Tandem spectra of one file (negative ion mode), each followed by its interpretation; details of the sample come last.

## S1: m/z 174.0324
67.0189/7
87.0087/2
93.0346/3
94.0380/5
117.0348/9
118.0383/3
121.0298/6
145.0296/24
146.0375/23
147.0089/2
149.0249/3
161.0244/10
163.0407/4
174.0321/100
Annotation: Precursor loses CO to 146.0375. Small ions: 93.0346 C6H5O-, 67.0189 C4H3O-. No confident formula. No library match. Energy setting: 27.5.

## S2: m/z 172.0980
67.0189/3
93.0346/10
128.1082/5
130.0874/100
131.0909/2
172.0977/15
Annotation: [M-H]- of C8H15NO3; a weak lead is N-acetyl-l-leucine, CC(=O)NC(CC(C)C)C(=O)O or something close to it. Class: Carboxylic acids and derivatives. (p = 0.52). Energy setting: 27.5.
Chance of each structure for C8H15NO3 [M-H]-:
  N-acetyl-l-leucine, CC(=O)NC(CC(C)C)C(=O)O (0.52)
  N-Acetyl-allo-isoleucine, CCC(C)C(NC(C)=O)C(=O)O (0.19)
  not listed (0.29)
Annotated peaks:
  93.0346 = C6H5O- (loss of C2H9NO2)
  128.1082 = C7H14NO- (loss of CO2)
  130.0874 = C6H12NO2- (loss of C2H2O)
  172.0977 = C8H14NO3- (precursor)

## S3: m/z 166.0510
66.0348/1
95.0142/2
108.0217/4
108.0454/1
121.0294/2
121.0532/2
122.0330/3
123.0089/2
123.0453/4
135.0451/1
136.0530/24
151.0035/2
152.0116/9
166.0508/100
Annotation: C8H8NO3-; most likely C8H9NO3 as [M-H]-. No structure assigned. Energy setting: 27.5.

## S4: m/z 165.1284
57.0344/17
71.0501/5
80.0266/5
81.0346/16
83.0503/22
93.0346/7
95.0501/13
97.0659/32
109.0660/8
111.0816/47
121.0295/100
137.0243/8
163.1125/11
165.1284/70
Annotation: C11H17O-; most likely C11H18O as [M-H]-. No structure assigned. (p = 0.87). Energy setting: 27.5.
Annotated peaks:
  57.0344 = C3H5O-
  71.0501 = C4H7O- (loss of C7H10)
  81.0346 = C5H5O- (loss of C6H12)
  83.0503 = C5H7O- (loss of C6H10)
  93.0346 = C6H5O- (loss of C5H12)
  95.0501 = C6H7O- (loss of C5H10)
  97.0659 = C6H9O- (loss of C5H8)
  109.0660 = C7H9O- (loss of C4H8)
  111.0816 = C7H11O- (loss of C4H6)
  165.1284 = C11H17O- (precursor)

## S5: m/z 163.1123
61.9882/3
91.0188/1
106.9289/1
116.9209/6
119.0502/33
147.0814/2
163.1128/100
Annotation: C11H15O-; most likely C11H16O as [M-H]-. No structure assigned. (p = 0.90). Energy setting: 27.5.
Chance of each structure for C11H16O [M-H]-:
  2-(1-Methylbutyl)phenol, CCCC(C)c1ccccc1O (0.16)
  not listed (0.84)
Annotated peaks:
  119.0502 = C8H7O- (loss of C3H8)
  147.0814 = C10H11O- (loss of CH4)
  163.1128 = C11H15O- (precursor)

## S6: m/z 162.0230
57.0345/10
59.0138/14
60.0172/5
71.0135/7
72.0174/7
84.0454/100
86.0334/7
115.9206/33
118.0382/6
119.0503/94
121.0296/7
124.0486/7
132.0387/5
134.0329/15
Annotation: Small ions: 84.0454 C4H6NO-, 71.0135 C3H3O2-, 59.0138 C2H3O2-, 57.0345 C3H5O-. No confident formula. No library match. Energy setting: 27.5.

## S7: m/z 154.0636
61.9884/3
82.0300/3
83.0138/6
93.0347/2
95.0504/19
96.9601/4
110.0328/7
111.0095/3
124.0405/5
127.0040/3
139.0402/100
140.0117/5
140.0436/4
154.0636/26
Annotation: Small ions: 139.0402 C7H7O3-, 95.0504 C6H7O-, 83.0138 C4H3O2-. Tentative formulas, best first: C4H13NO3P- (score 0.35, explains 69%). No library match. Energy setting: 27.5.

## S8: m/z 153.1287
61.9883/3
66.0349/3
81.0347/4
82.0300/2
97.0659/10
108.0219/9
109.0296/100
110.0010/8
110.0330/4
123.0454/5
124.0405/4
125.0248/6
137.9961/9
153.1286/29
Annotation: C10H17O-; most likely C10H18O as [M-H]-. No structure assigned. Much of the strong signal is not assigned to this ion. Energy setting: 27.5.

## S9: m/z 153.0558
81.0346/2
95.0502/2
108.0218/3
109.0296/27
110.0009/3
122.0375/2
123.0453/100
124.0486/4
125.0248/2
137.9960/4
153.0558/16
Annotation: [M-H]- of C8H10O3; best candidate, uncertain: Hydroxytyrosol, OCCc1ccc(O)c(O)c1. Class: Phenols. (p = 0.68). Energy setting: 27.5.
Chance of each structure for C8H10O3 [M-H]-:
  Hydroxytyrosol, OCCc1ccc(O)c(O)c1 (0.68)
  5-hydroxy-2-oxabicyclo[3.3.1]non-7-en-6-one, O=C1C=CC2CC1(O)CCO2 (0.06)
  4-hydroxy-4-(2-hydroxyethyl)cyclohexa-2,5-dien-1-one, O=C1C=CC(O)(CCO)C=C1 (0.04)
  not listed (0.22)
Annotated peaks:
  109.0296 = C6H5O2- (loss of C2H4O)
  123.0453 = C7H7O2- (loss of CH2O)
  153.0558 = C8H9O3- (precursor)

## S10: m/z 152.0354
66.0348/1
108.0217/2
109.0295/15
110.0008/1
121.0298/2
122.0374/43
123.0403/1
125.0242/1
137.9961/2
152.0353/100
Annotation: Ion formula C7H6NO3-; adduct and structure open. Energy setting: 27.5.

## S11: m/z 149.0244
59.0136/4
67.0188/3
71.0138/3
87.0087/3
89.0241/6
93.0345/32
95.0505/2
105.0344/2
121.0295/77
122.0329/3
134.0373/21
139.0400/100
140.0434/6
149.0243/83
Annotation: Ion formula C8H5O3-; adduct and structure open. Energy setting: 27.5.

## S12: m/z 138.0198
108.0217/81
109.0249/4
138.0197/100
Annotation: C6H4NO3-; most likely C6H5NO3 as [M-H]-. No structure assigned. Energy setting: 27.5.

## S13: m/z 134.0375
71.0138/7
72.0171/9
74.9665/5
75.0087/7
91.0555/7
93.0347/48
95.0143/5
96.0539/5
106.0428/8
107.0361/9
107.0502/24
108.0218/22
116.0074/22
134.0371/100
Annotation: Precursor loses CO to 106.0428. Small ions: 95.0143 C5H3O2-, 93.0347 C6H5O-. Commonly read as 93.0347 (phenolate), though other structures fit. No confident formula. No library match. Energy setting: 27.5.

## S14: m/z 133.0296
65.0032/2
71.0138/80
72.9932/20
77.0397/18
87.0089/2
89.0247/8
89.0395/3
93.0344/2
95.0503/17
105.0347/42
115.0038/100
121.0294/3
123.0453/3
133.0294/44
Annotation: C8H5O2-; most likely C8H6O2 as [M-H]-. No structure assigned. Energy setting: 27.5.

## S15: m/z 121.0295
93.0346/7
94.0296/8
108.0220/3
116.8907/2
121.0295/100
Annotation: C7H5O2-; most likely C7H6O2 as [M-H]-. No structure assigned. (p = 0.98). Energy setting: 27.5.
Chance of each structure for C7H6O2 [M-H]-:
  2-Hydroxybenzaldehyde, O=Cc1ccccc1O (0.30)
  3-Hydroxybenzaldehyde, O=Cc1cccc(O)c1 (0.09)
  not listed (0.61)
Annotated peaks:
  93.0346 = C6H5O- (loss of CO)
  108.0220 = C6H4O2-•
  121.0295 = C7H5O2- (precursor)

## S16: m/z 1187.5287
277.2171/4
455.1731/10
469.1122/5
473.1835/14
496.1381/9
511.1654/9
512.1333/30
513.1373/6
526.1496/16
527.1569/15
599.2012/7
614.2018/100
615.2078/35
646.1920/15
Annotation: Tentative composition C60H83O24-. Much of the strong signal is not assigned to this ion. Energy setting: 27.5.

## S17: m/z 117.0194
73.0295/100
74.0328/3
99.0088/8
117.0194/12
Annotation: [M-H]- of C4H6O4, probably Succinic acid, O=C(O)CCC(=O)O. (p = 0.73). Energy setting: 27.5.
Chance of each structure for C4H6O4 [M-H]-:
  Succinic acid, O=C(O)CCC(=O)O (0.73)
  not listed (0.27)
Annotated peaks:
  73.0295 = C3H5O2- (loss of CO2)
  99.0088 = C4H3O3- (loss of H2O)
  117.0194 = C4H5O4- (precursor)

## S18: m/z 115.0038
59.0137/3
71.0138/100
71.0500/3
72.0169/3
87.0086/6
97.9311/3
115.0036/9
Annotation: [M-H]- of C4H4O4, probably Fumaric acid, O=C(O)C=CC(=O)O. (p = 0.81). Energy setting: 27.5.
Chance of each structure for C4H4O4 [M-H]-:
  Fumaric acid, O=C(O)C=CC(=O)O (0.81)
  not listed (0.19)
Annotated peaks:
  71.0138 = C3H3O2- (loss of CO2)
  87.0086 = C3H3O3- (loss of CO)
  115.0036 = C4H3O4- (precursor)

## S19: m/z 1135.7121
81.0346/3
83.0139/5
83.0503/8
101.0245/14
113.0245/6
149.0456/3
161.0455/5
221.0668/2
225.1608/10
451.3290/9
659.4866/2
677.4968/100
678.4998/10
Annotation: Small ions: 113.0245 C5H5O3-, 101.0245 C4H5O3-, 83.0503 C5H7O-. No confident formula. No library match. Energy setting: 27.5.

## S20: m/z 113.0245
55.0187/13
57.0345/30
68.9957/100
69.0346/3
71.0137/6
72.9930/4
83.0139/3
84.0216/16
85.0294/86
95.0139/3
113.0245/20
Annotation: C5H5O3-; most likely C5H6O3 as [M-H]-. No structure assigned. (p = 0.95). Energy setting: 27.5.
Chance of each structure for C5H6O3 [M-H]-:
  CC1=C(O)C(=O)CO1 (0.37)
  2-hydroxypent-2-enedial, O=CCC=C(O)C=O (0.12)
  2-hydroxy-5-methylfuran-3-one, CC1=CC(=O)C(O)O1 (0.04)
  not listed (0.47)
Annotated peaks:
  55.0187 = C3H3O- (loss of C2H2O2)
  57.0345 = C3H5O- (loss of C2O2)
  71.0137 = C3H3O2- (loss of C2H2O)
  72.9930 = C2HO3- (loss of C3H4)
  85.0294 = C4H5O2- (loss of CO)
  113.0245 = C5H5O3- (precursor)

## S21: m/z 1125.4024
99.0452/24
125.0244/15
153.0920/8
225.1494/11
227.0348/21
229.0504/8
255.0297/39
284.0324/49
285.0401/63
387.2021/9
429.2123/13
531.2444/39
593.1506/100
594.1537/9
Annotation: Small ions: 125.0244 C6H5O3-, 99.0452 C5H7O2-. No confident formula. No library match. Energy setting: 27.5.

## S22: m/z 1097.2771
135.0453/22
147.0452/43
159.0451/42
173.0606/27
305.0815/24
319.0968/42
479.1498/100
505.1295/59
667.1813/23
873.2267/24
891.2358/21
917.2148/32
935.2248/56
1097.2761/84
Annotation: Precursor loses C6H10O5 to 935.2248, C6H12O6 to 917.2148. No confident formula. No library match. Energy setting: 27.5.

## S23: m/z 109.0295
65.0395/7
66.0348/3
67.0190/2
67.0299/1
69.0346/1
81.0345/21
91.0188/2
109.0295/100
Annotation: [M-H]- of C6H6O2; best candidate, uncertain: Catechol, Oc1ccccc1O. Class: Phenols. (p = 0.55). Energy setting: 27.5.
Chance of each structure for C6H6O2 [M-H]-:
  Catechol, Oc1ccccc1O (0.55)
  Hydroquinone, Oc1ccc(O)cc1 (0.22)
  2-hydroxy-3-methylcyclopenta-2,4-dien-1-one, CC1=C(O)C(=O)C=C1 (0.07)
  not listed (0.16)
Annotated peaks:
  65.0395 = C5H5- (loss of CO2)
  67.0190 = C4H3O- (loss of C2H2O)
  81.0345 = C5H5O- (loss of CO)
  109.0295 = C6H5O2- (precursor)

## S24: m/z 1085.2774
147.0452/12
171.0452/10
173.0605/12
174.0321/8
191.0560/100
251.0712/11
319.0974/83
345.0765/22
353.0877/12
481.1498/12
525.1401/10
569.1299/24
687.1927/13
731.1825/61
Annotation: No confident formula. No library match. Energy setting: 27.5.

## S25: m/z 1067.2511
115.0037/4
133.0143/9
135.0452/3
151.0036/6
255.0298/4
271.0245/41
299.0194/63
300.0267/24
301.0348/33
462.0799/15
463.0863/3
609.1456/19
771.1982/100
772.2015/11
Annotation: Tentative composition C46H51O29-. (p = 0.81). Energy setting: 27.5.
Annotated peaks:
  115.0037 = C4H3O4-
  133.0143 = C4H5O5-
  462.0799 = C21H18O12-•
  609.1456 = C27H29O16-
  771.1982 = C33H39O21-

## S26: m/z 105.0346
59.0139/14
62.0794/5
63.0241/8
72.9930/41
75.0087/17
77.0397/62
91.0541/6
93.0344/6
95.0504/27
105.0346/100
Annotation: C7H5O-; most likely C7H6O as [M-H]-. No structure assigned. Energy setting: 27.5.

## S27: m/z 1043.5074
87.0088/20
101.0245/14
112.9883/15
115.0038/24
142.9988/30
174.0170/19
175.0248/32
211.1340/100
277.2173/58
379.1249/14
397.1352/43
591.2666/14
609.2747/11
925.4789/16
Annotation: Tentative composition C51H79O22-. (p = 0.79). Energy setting: 27.5.
Annotated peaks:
  87.0088 = C3H3O3-
  101.0245 = C4H5O3-
  112.9883 = C4HO4-
  115.0038 = C4H3O4-
  142.9988 = C5H3O5-
  174.0170 = C6H6O6-•
  175.0248 = C6H7O6-
  211.1340 = C12H19O3-
  277.2173 = C18H29O2-
  379.1249 = C15H23O11-
  397.1352 = C15H25O12-
  591.2666 = C27H43O14-

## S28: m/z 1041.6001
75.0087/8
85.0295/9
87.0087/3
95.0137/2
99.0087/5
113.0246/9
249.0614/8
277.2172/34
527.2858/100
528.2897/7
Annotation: Small ions: 113.0246 C5H5O3-, 85.0295 C4H5O2-, 75.0087 C2H3O3-. No confident formula. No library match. Energy setting: 27.5.

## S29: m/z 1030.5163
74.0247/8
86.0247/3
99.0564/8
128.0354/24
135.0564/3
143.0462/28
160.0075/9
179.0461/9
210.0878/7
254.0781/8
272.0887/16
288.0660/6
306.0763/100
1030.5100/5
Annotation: Small ions: 143.0462 C5H7N2O3-, 128.0354 C5H6NO3-, 99.0564 C4H7N2O-, 74.0247 C2H4NO2-. No confident formula. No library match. Energy setting: 27.5.

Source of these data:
Study organism: Ficus carica
Instrument: Q Exactive
Dataset: Reference metabolome of Ficus carica, several tissues, redundant spectra removed
